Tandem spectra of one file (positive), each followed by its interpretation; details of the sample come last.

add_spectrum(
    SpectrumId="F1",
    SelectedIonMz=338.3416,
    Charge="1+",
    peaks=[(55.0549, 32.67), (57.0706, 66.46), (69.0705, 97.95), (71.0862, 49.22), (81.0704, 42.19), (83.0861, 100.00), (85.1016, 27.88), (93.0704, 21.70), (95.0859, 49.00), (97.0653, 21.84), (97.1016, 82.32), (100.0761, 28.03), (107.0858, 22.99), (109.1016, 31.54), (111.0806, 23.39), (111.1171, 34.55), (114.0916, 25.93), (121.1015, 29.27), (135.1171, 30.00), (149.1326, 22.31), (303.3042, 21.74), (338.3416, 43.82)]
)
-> Ion C22H44NO+, likely [M+H]+ of C22H43NO; structure open. Likely class: Fatty Acyls. Observed at 702 s.
Peak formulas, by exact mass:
  55.0549 C4H7+
  57.0706 C4H9+
  69.0705 C5H9+
  71.0862 C5H11+
  81.0704 C6H9+
  83.0861 C6H11+
  85.1016 C6H13+
  93.0704 C7H9+
  95.0859 C7H11+
  97.0653 C6H9O+
  97.1016 C7H13+
  100.0761 C5H10NO+
  107.0858 C8H11+
  109.1016 C8H13+
  111.0806 C7H11O+
  111.1171 C8H15+
  114.0916 C6H12NO+
  121.1015 C9H13+
  135.1171 C10H15+
  149.1326 C11H17+ (loss of C11H27NO)
  338.3416 precursor

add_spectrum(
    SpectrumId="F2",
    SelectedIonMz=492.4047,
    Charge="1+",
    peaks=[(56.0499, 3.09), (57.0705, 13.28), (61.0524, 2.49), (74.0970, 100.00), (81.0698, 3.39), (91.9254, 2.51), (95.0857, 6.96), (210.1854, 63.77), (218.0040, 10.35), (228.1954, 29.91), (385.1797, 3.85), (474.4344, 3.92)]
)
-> Ion formula probably C30H54NO4+. This scan alone may not settle the call. Observed at 703 s.
Peak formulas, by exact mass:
  57.0705 C4H9+
  95.0857 C7H11+
  210.1854 C13H24NO+
  228.1954 C13H26NO2+

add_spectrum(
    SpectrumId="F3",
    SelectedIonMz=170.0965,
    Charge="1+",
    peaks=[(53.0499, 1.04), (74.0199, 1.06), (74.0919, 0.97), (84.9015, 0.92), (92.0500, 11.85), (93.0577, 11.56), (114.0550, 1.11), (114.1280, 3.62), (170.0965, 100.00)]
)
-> Ion formula probably C12H12N+. The call may need more than this one scan. Observed at 705 s.
Peak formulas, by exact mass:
  92.0500 C6H6N+ (loss of C6H6)
  93.0577 C6H7N+•
  170.0965 precursor

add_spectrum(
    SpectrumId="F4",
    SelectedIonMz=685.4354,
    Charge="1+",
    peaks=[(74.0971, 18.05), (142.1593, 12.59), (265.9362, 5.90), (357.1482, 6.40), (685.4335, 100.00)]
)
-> The ion is C42H63NaO4P+. Another ion of the same compound would help confirm this. Observed at 711 s.

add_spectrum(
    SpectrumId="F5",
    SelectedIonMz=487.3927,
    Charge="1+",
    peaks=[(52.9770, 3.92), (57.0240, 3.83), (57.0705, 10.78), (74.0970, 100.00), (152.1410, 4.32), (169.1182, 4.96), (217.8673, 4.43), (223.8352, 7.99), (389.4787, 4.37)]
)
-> By mass alone: 74.0970 C4H12N+, 57.0705 C4H9+. Formula candidates: C27H55N2O3S+ (47% of fragment height). Observed at 711 s.

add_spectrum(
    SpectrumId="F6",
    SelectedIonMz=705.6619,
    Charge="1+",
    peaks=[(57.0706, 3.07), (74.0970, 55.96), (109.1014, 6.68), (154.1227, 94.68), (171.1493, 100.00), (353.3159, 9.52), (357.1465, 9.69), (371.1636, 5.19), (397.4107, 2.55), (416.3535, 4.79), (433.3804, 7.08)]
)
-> By mass alone: 171.1493 C9H19N2O+, 154.1227 C9H16NO+, 109.1014 C8H13+, 74.0970 C4H12N+. Formula candidates: C43H85N4O3+ (81% of fragment height). Observed at 712 s.

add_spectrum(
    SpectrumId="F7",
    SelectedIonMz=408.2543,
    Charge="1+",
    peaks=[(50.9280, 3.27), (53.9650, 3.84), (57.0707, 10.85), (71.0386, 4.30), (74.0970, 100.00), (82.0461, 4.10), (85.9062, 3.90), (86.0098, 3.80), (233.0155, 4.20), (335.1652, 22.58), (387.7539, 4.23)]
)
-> By mass alone: 74.0970 C4H12N+. Formula candidates: C26H34NO3+ (43% of fragment height). Observed at 713 s.

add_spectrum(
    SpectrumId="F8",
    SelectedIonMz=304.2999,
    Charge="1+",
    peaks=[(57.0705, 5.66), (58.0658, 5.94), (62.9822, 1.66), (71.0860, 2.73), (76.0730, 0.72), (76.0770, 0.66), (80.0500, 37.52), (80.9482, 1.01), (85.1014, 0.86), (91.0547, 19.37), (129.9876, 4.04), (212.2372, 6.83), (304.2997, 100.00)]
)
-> Likely Benzododecinium, CCCCCCCCCCCC[N+](C)(C)Cc1ccccc1 or a close isomer (C21H38N, [M]+). Observed at 713 s.
Peak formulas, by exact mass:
  57.0705 C4H9+
  58.0658 C3H8N+
  71.0860 C5H11+
  80.0500 C5H6N+
  91.0547 C7H7+
  212.2372 C14H30N+ (loss of C7H8)
  304.2997 precursor
Structure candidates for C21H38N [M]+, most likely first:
  Benzododecinium, CCCCCCCCCCCC[N+](C)(C)Cc1ccccc1: 0.71
  Cetylpyridinium, CCCCCCCCCCCCCCCC[n+]1ccccc1: 0.06
  other: 0.23

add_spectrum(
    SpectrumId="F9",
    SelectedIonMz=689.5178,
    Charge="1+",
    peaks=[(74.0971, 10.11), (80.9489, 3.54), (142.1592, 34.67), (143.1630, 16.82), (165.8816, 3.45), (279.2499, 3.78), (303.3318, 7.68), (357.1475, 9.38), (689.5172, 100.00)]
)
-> The ion is C36H74NaO10+. Another ion of the same compound would help confirm this. Observed at 713 s.

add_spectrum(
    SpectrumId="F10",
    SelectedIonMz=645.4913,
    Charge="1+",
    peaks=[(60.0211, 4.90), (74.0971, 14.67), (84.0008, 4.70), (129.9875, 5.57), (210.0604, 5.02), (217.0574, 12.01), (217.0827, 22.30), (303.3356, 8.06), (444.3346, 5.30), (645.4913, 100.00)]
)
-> The ion is C34H70NaO9+. Another ion of the same compound would help confirm this. Observed at 715 s.

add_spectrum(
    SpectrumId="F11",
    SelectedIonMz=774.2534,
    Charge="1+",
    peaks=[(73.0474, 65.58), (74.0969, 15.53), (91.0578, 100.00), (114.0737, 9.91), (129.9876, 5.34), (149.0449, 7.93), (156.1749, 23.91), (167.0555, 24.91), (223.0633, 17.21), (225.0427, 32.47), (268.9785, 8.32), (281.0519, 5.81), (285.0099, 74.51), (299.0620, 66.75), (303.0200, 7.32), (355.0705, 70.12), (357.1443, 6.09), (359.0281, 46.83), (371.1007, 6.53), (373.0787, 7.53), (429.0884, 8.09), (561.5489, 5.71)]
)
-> Likely siloxane background ion. Observed at 721 s.

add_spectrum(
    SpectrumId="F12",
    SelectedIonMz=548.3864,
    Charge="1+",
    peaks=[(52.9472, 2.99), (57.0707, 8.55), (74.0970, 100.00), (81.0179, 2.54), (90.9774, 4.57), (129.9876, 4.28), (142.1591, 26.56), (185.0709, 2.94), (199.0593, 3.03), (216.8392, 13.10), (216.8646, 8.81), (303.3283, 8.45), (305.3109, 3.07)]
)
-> By mass alone: 142.1591 C9H20N+, 74.0970 C4H12N+. Observed at 724 s.

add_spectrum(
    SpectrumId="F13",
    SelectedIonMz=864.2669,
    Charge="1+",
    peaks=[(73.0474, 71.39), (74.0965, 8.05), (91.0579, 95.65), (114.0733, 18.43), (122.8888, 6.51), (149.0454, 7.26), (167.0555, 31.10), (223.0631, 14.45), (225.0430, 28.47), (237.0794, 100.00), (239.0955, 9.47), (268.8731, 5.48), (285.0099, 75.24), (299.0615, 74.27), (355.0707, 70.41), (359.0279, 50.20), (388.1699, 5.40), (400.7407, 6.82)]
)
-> Likely siloxane background ion. Observed at 724 s.

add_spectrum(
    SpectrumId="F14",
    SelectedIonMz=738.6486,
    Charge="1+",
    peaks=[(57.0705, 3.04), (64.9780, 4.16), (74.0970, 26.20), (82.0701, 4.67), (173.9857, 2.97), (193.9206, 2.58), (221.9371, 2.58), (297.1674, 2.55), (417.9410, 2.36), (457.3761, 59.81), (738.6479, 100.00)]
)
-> By mass alone: 74.0970 C4H12N+, 57.0705 C4H9+. Observed at 727 s.

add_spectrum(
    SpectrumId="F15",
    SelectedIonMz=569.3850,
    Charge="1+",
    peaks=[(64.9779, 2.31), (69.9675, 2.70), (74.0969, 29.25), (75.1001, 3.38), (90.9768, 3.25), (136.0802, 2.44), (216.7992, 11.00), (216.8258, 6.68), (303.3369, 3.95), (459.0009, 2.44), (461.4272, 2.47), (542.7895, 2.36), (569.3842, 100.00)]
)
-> Ion formula probably C30H58NaO6S+. Another ion of the same compound would help confirm this. Observed at 732 s.

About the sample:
Source given for the study: environmental samples
MS platform: Q Exactive HF
Preparation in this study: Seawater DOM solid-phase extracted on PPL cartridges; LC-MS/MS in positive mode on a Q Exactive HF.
Run details: method: LC-MS/MS positive mode, Q Exactive HF; setting: incubation experiment E3; extract: PPL solid-phase extraction; material: seawater dissolved organic matter
Project: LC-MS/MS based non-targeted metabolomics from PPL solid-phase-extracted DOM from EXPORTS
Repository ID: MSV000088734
